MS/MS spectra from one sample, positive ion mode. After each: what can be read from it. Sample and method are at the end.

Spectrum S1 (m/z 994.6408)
283.1974 13
285.1352 12
310.2071 21 C11H28N5O5+
326.2458 16
328.1960 28
329.2704 33
357.1366 42
358.1300 12
373.1161 21
441.2643 29
526.3463 14
554.3568 17
685.4534 20
994.6439 100 C50H88N7O13+ (precursor)
ID: Likely formula C50H87N7O13 ([M+H]+, ion C50H88N7O13+). Class: Peptidomimetics. This scan alone may not settle the call. tR 1684 s.

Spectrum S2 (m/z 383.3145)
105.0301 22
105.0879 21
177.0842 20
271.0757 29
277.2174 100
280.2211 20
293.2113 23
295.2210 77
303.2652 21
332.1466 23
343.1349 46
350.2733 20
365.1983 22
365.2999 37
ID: Losses from the precursor: H2O to 365.2999. tR 1542 s.

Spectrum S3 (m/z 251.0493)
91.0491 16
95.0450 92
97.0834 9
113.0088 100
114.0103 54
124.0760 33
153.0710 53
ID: Tentative formulas, best first: C11H11N2O3S+ (78% of fragment height). The first would be C11H10N2O3S as [M+H]+. tR 1670 s.

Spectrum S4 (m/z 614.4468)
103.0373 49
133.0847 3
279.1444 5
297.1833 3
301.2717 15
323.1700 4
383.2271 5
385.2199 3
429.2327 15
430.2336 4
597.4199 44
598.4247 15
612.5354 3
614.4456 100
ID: Tentative formulas, best first: C36H60N3O5+ (90% of fragment height). Losses from the precursor: NH3 to 597.4199. By mass alone: 103.0373 C4H7O3+. tR 1606 s.

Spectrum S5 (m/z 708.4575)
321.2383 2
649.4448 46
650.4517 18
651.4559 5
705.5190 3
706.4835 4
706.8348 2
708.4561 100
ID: Tentative formulas, best first: C39H67NO8P+ (72% of fragment height). tR 1596 s.

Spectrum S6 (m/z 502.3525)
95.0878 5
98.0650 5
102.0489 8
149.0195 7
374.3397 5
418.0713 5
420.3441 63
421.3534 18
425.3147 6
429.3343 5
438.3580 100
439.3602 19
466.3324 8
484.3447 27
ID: Tentative formulas, best first: C30H48NO5+ (66% of fragment height). Assuming C30H48NO5+: peaks explained: 484.3447 C30H46NO4+, 466.3324 C30H44NO3+, 429.3343 C28H45O3+, 420.3441 C26H46NO3+, 374.3397 C25H44NO+. tR 1744 s.

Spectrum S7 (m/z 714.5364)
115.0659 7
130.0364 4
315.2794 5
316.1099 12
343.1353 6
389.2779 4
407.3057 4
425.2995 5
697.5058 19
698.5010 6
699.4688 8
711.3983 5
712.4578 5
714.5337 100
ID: Losses from the precursor: NH3 to 697.5058. tR 1586 s.

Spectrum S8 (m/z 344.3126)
106.0863 100 C4H12NO2+
107.0912 5
283.2621 47 C18H35O2+ (C2H7NO lost)
284.2678 7
326.3001 11 C20H40NO2+ (H2O lost)
344.3141 51 C20H42NO3+ (precursor)
ID: Likely N,N-bis(2-hydroxyethyl)hexadecanamide, CCCCCCCCCCCCCCCC(=O)N(CCO)CCO or a close isomer (C20H41NO3, [M+H]+). tR 1617 s.
Chance of each structure for C20H41NO3 [M+H]+: 0.77 N,N-bis(2-hydroxyethyl)hexadecanamide, CCCCCCCCCCCCCCCC(=O)N(CCO)CCO; 0.23 not listed

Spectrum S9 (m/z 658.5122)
309.1815 8 C21H25O2+
315.2804 9
330.2048 15 C20H28NO3+
415.2603 8
447.3656 5
456.2922 5
459.2788 14 C20H43O11+
460.2762 6 C19H42NO11+
641.4749 57 C33H69O11+ (NH3 lost)
642.4763 29 C32H68NO11+ (CH4 lost)
643.4869 9
656.3948 6
656.5497 8
658.5092 100 C33H72NO11+ (precursor)
ID: Tentative composition C33H72NO11+. The call may need more than this one scan. tR 1714 s.

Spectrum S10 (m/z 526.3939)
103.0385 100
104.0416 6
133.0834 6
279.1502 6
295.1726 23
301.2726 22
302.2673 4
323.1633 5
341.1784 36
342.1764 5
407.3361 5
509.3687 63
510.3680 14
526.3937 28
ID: Tentative formulas, best first: C26H56NO9+ (86% of fragment height). The first would be C26H52O9 as [M+NH4]+. Assuming C26H56NO9+: assigned ions: 509.3687 C26H53O9+, 407.3361 C22H47O6+, 342.1764 C13H28NO9+, 341.1784 C14H29O9+, 302.2673 C17H36NO3+, 301.2726 C18H37O3+, 295.1726 C13H27O7+, 133.0834 C6H13O3+, 103.0385 C4H7O3+. Losses from the precursor: NH3 to 509.3687. tR 1615 s.

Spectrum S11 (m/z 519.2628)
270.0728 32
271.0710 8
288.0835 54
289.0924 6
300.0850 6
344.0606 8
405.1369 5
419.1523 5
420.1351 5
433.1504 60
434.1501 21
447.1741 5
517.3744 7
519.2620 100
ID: Likely formula C34H34N2O3 ([M+H]+, ion C34H35N2O3+). tR 1606 s.

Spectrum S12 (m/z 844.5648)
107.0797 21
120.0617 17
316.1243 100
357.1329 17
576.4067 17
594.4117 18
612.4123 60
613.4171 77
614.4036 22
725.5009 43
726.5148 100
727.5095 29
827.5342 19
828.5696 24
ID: Losses from the precursor: NH3 to 827.5342. By mass alone: 107.0797 C3H11N2O2+. tR 1770 s.

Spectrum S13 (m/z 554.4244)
95.0854 5 C7H11+
255.2323 100 C16H31O2+
256.2338 10
299.2539 5 C18H35O3+
387.3006 6
537.3982 22 C28H57O9+ (NH3 lost)
538.4095 7
552.5912 8
554.4210 15 C28H60NO9+ (precursor)
ID: [M+NH4]+ of C28H56O9; a weak lead is CCCCCCCCCCCCCC(=O)OCCOCCOCCOCCOCCOCCOCCO or something close to it. This scan alone may not settle the call. tR 1711 s.
Chance of each structure for C28H56O9 [M+NH4]+: 0.63 CCCCCCCCCCCCCC(=O)OCCOCCOCCOCCOCCOCCOCCO; 0.37 not listed

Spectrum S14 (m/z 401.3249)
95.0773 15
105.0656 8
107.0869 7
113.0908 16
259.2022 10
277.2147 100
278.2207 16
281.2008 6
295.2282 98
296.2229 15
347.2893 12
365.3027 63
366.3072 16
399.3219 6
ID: Losses from the precursor: 2 H2O to 365.3027, 3 H2O to 347.2893. tR 1666 s.

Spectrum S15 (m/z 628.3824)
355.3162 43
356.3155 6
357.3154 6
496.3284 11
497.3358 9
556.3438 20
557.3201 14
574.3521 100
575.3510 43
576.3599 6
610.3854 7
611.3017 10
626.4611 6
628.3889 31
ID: Tentative formulas, best first: C36H54NO8+ (76% of fragment height). Losses from the precursor: 3 H2O to 574.3521. tR 1550 s.

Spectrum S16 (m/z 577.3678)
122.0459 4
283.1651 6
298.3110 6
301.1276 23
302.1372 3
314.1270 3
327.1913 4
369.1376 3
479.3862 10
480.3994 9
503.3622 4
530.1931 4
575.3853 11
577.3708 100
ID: Losses from the precursor: C2H2O3 to 503.3622, H3PO4 to 479.3862. tR 1629 s.

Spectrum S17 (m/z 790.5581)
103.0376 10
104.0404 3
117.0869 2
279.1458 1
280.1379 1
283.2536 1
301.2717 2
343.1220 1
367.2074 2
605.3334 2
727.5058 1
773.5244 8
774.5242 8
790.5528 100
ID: Losses from the precursor: NH3 to 773.5244. By mass alone: 103.0376 C4H7O3+. tR 1583 s.

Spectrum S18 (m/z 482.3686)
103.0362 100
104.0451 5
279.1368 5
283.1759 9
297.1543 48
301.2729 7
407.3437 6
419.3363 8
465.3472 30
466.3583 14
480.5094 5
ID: Tentative composition C24H52NO8+. The call may need more than this one scan. Much of the strong signal is not assigned to this ion. tR 1619 s.

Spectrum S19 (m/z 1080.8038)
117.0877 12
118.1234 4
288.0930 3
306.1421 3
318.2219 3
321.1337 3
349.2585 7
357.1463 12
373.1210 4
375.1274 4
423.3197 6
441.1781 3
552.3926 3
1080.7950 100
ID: By mass alone: 118.1234 C6H16NO+. tR 1740 s.

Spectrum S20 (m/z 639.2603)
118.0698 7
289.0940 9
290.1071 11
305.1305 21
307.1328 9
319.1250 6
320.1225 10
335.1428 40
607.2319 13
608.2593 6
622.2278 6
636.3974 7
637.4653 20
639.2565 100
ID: Losses from the precursor: NH3 to 622.2278, CH4O to 607.2319. tR 1591 s.

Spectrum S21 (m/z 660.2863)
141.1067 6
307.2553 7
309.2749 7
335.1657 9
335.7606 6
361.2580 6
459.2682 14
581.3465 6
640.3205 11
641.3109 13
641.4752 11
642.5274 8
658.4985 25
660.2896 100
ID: No confident match or formula. tR 1749 s.

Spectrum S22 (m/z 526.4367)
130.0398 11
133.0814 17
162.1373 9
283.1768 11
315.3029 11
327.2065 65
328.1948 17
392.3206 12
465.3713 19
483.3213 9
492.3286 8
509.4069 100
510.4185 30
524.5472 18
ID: Tentative composition C27H60NO8+. This scan alone may not settle the call. tR 1661 s.

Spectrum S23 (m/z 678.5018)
133.0878 5
283.2663 6
323.1857 4 C18H27O5+
330.2029 21
331.2091 6
335.1611 78
336.1485 4
353.1718 6
357.1409 6
396.3150 6
429.2584 4 C19H42O8P+
662.3838 6
676.4786 6
678.5026 100 C36H73NO8P+ (precursor)
ID: Tentative composition C36H73NO8P+. This scan alone may not settle the call. tR 1700 s.

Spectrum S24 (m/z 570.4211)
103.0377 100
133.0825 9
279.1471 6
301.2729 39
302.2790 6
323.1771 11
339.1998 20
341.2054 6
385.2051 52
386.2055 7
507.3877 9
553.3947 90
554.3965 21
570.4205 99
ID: Losses from the precursor: NH3 to 553.3947. By mass alone: 103.0377 C4H7O3+. tR 1609 s.

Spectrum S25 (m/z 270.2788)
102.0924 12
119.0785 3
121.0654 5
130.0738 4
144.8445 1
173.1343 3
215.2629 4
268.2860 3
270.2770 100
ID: Tentative composition C17H36NO+. tR 1590 s.

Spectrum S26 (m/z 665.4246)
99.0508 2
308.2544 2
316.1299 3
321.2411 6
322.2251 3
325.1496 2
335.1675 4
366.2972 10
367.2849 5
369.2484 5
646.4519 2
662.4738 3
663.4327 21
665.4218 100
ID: Tentative composition C32H66KO11+. This ion alone may not settle the call. tR 1613 s.

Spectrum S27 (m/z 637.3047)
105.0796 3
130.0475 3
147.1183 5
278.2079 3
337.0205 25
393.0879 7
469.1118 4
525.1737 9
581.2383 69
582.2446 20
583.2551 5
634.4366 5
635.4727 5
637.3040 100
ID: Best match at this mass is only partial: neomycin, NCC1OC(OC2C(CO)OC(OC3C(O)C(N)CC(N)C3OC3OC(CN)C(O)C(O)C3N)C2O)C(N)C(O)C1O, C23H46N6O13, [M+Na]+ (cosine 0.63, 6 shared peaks). Losses from the precursor: C4H8 to 581.2383. tR 1747 s.

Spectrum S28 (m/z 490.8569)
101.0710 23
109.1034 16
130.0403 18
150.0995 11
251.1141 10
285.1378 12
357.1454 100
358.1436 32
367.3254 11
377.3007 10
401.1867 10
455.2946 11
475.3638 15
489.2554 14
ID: By mass alone: 101.0710 C4H9N2O+. tR 1764 s.

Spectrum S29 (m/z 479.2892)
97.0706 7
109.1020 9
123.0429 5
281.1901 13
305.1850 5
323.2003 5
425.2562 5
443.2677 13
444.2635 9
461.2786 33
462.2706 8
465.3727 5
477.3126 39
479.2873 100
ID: Losses from the precursor: H2O to 461.2786, 2 H2O to 443.2677, 3 H2O to 425.2562. By mass alone: 109.1020 C8H13+. tR 1631 s.

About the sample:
Organism or sample type: Bacteria (unidentified marine isolate)
Acquired on: micrOTOF-Q II
Insecticidal activity class: C
Method: C18 reverse phase, ESI positive, micrOTOF-Q II
Medium: A1 liquid medium
Extract: ethyl acetate
Material: bacterial culture extract
Title: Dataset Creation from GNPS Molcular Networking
